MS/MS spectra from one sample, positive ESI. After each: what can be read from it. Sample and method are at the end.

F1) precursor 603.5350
149.126 9
247.190 26 C13H27O4+
262.228 11
263.196 6
264.212 43
265.178 100 C16H25O3+
321.197 13
339.213 29
529.465 15 C35H61O3+ (C4H10O lost)
584.410 9
Assignment: Ion formula probably C39H71O4+. Observed at 16.5 min.

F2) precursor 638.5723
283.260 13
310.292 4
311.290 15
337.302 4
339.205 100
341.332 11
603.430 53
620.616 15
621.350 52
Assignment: Ion formula probably C39H76NO5+. Much of the strong signal is not assigned to this ion. Observed at 16.8 min.

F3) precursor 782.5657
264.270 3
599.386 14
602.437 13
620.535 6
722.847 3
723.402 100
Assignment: Ion formula probably C44H81NO8P+. A better scan would help confirm this. Much of the strong signal is not assigned to this ion. Observed at 16.9 min.

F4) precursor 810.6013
184.001 100 C3H7NO6P+
264.135 5 C11H23NO4P+
524.296 4
526.364 4
618.547 3
630.569 30
632.665 3
648.582 10
750.444 11
751.291 10
Assignment: Likely the lipid PC 38:4 (C46H84NO8P, [M+H]+). Confidence 0.74. Observed at 17.2 min.

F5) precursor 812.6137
184.006 100
185.068 14
207.979 37
605.429 29
631.562 20
632.598 21 C41H78NO3+
649.635 10
714.536 26
725.512 44 C41H74O8P+ (C5H13N lost)
794.873 8
Assignment: A weak lead: PC 38:3, C46H86NO8P, [M+H]+. A better scan would help confirm this. Confidence 0.68. Observed at 17.3 min.

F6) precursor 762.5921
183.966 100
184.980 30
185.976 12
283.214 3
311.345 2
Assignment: Ion formula probably C42H83NO8P+. The selected precursor is its M+2 isotope peak. Confidence 0.57. Observed at 17.5 min.

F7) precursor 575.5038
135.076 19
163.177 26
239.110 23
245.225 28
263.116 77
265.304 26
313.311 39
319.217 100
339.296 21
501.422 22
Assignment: Ion formula probably C37H67O4+. Much of the strong signal is not assigned to this ion. Observed at 19.9 min.

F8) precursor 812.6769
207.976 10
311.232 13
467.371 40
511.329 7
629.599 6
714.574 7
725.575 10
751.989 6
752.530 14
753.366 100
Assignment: Ion formula probably C51H90NO6+. A better scan would help confirm this. Much of the strong signal is not assigned to this ion. Observed at 20.0 min.

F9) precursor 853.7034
301.320 6 C18H41N2O+
541.555 10 C35H73O3+
570.594 8 C40H76N+
571.458 16
597.415 100 C37H57O6+
599.462 23 C38H63O5+
685.412 7
755.714 10
769.492 14
835.842 57
Assignment: Ion formula probably C53H93N2O6+. Another ion of the same compound would help confirm this. Confidence 0.59. Observed at 20.0 min.

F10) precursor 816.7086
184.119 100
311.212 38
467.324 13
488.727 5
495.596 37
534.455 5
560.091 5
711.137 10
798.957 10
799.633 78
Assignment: Ion formula probably C51H94NO6+. A better scan would help confirm this. Much of the strong signal is not assigned to this ion. Observed at 20.3 min.

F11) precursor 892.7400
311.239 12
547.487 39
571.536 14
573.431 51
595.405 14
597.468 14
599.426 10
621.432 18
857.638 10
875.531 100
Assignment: Ion formula probably C57H98NO6+. Much of the strong signal is not assigned to this ion. Observed at 20.4 min.

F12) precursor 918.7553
293.256 8
311.285 13
571.526 10
573.524 100 C38H69O3+
575.545 10 C38H71O3+
597.398 19
599.405 21
621.389 15
647.452 16
901.618 78
Assignment: Ion formula probably C59H100NO6+. Observed at 20.5 min.

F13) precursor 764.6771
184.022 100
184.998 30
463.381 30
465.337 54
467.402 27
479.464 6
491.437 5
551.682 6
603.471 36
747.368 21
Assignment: Ion formula probably C47H90NO6+. Much of the strong signal is not assigned to this ion. Observed at 20.7 min.

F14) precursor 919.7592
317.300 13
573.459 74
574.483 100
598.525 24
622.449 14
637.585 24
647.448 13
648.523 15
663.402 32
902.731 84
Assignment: Ion formula probably C59H100NO6+. The selected precursor is its M+1 isotope peak. Confidence 0.67. Observed at 20.9 min.

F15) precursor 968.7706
293.249 6 C19H33O2+
311.172 8
313.288 17 C23H37+
337.328 4
621.376 5
623.419 100
623.929 5
647.429 6 C41H59O6+
695.501 8 C47H67O4+
951.682 29
Assignment: Ion formula probably C63H102NO6+. Confidence 0.57. Observed at 20.9 min.

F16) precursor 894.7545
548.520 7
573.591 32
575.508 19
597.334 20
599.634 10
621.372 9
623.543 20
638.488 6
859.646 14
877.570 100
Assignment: Ion formula probably C57H100NO6+. Much of the strong signal is not assigned to this ion. Observed at 21.0 min.

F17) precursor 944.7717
313.189 31
368.247 44 C20H34NO5+
417.361 27
599.425 41 C37H59O6+
621.560 26 C43H73O2+
623.480 100
625.573 29
647.482 42
662.386 48
688.559 90
Assignment: Ion formula probably C61H102NO6+. A better scan would help confirm this. Confidence 0.72. Observed at 21.1 min.

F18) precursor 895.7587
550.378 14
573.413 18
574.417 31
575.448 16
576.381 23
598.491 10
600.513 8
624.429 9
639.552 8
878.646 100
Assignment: Ion formula probably C57H100NO6+. The selected precursor is its M+1 isotope peak. Observed at 21.2 min.

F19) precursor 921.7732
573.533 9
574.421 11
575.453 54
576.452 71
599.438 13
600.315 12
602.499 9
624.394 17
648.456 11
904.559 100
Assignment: Ion formula probably C59H102NO6+. The selected precursor is its M+1 isotope peak. Observed at 21.3 min.

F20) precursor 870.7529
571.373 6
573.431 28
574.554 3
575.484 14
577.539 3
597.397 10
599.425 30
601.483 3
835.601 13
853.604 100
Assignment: Ion formula probably C55H100NO6+. A better scan would help confirm this. Much of the strong signal is not assigned to this ion. Observed at 21.3 min.

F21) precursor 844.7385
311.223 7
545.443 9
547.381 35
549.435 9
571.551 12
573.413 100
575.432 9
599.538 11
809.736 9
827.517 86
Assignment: Ion formula probably C53H98NO6+. A better scan would help confirm this. Much of the strong signal is not assigned to this ion. Observed at 21.4 min.

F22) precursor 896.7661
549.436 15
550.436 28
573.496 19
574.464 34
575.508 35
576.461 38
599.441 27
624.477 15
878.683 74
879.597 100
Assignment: Ion formula probably C57H102NO6+. Much of the strong signal is not assigned to this ion. Observed at 21.4 min.

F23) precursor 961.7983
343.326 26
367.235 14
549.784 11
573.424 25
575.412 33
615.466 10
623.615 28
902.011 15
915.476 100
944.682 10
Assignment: Ion formula probably C61H105N2O6+. Another ion of the same compound would help confirm this. Observed at 21.5 min.

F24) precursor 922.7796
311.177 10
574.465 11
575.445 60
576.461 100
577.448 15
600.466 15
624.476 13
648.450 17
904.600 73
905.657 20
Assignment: Ion formula probably C59H104NO6+. Much of the strong signal is not assigned to this ion. Observed at 21.5 min.

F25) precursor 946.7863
339.362 18 C23H47O+
597.595 10 C42H77O+
599.560 26
601.447 100 C37H61O6+
623.552 11 C46H71+
625.400 45
647.171 16
649.680 13 C44H89O2+
690.675 10 C45H88NO3+
929.579 65
Assignment: Ion formula probably C61H104NO6+. Observed at 21.5 min.

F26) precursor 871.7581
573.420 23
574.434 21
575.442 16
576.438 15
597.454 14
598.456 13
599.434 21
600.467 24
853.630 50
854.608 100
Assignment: Ion formula probably C55H100NO6+. The selected precursor is its M+1 isotope peak. Observed at 21.6 min.

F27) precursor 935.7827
587.655 18
589.652 37
590.632 27
597.392 22 C35H53N2O6+
602.456 18
649.626 21
889.630 28
917.445 28
917.954 19
918.781 100
Assignment: Ion formula probably C59H103N2O6+. Another ion of the same compound would help confirm this. Confidence 0.66. Observed at 21.6 min.

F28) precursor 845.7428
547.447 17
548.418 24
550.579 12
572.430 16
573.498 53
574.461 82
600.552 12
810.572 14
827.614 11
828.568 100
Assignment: Ion formula probably C53H98NO6+. The selected precursor is its M+1 isotope peak. Observed at 21.6 min.

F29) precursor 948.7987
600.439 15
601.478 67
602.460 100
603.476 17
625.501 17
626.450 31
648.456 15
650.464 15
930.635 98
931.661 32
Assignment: Ion formula probably C61H106NO6+. A better scan would help confirm this. Much of the strong signal is not assigned to this ion. Observed at 21.7 min.

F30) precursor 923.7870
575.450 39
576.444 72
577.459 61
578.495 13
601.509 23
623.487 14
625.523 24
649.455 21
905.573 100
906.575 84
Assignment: Ion formula probably C59H104NO6+. The selected precursor is its M+1 isotope peak. Observed at 21.7 min.

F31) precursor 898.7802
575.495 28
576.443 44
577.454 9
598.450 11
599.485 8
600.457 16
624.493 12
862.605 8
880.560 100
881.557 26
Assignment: Ion formula probably C57H104NO6+. A better scan would help confirm this. Much of the strong signal is not assigned to this ion. Observed at 21.9 min.

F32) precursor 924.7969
576.485 31
577.450 23 C35H61O6+
578.475 17 C35H64NO5+
601.485 16 C38H65O5+
602.476 28 C37H64NO5+
624.480 14
626.479 14 C39H64NO5+
650.536 16 C39H72NO6+
906.569 100
907.593 36
Assignment: Ion formula probably C59H106NO6+. Likely class: Glycerolipids. Confidence 0.74. Observed at 22.0 min.

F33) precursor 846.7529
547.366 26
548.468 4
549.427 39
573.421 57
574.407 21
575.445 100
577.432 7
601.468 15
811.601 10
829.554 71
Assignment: Ion formula probably C53H100NO6+. A better scan would help confirm this. Much of the strong signal is not assigned to this ion. Observed at 22.0 min.

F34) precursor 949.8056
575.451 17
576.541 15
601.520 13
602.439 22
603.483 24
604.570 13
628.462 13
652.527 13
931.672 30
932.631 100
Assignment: Ion formula probably C61H106NO6+. The selected precursor is its M+1 isotope peak. Observed at 22.0 min.

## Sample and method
Organism or sample type: Mus musculus
Acquired on: LTQ-FT Thermo Scientific
Method: TG positive mode LC-MS, LTQ ion trap
Genotype: wild type
Treatment: fed high-fat diet
Material: hepatocyte lipid droplets
Dataset: MetaboLights MTBLS26 - GNPS Lipidomic analysis of lipid droplets from murine hepatocytes reveals distinct signatures for nutritional stress.
Tags: murine
